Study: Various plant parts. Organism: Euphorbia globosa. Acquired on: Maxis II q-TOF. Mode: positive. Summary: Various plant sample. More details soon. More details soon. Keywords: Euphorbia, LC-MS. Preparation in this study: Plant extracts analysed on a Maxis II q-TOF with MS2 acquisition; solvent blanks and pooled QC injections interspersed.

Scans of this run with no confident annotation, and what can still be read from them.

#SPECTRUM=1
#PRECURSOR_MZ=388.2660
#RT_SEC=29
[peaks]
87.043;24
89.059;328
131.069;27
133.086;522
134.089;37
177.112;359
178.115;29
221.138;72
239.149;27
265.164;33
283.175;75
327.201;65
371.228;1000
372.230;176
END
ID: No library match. Ranked ion formulas (unconfirmed): C20H38NO6+ (80% of fragment height). Small ions: 89.059 C4H9O2+.

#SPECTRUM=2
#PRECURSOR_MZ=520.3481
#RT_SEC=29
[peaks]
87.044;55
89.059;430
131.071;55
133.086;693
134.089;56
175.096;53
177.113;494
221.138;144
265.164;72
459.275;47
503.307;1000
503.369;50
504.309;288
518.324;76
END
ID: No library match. Formula: undetermined. Small ions: 89.059 C4H9O2+, 87.044 C4H7O2+.

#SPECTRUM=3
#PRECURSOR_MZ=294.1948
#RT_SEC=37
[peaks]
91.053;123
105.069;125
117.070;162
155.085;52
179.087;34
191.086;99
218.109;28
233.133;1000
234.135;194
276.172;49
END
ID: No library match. Ranked ion formulas (unconfirmed): C19H24N3+ (72% of fragment height). Small ions: 117.070 C9H9+.

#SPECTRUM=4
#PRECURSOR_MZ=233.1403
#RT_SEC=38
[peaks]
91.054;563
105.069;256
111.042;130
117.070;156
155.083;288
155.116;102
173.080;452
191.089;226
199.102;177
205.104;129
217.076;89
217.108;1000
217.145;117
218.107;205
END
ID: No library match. Ranked ion formulas (unconfirmed): C11H21O5+ (59% of fragment height); C12H17N4O+ (54% of fragment height).

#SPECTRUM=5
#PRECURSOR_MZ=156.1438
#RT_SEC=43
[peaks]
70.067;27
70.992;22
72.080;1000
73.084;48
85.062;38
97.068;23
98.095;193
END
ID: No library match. Formula: undetermined.

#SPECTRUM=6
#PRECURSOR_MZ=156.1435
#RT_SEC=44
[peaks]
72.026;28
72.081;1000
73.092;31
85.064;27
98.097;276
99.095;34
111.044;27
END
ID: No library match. Formula: undetermined.

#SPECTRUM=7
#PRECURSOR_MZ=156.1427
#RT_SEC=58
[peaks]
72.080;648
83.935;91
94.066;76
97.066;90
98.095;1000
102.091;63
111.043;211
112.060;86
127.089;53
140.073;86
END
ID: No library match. Formula: undetermined.

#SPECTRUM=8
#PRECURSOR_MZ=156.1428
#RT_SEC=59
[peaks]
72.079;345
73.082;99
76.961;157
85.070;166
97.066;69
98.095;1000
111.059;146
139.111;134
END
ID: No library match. Formula: undetermined.
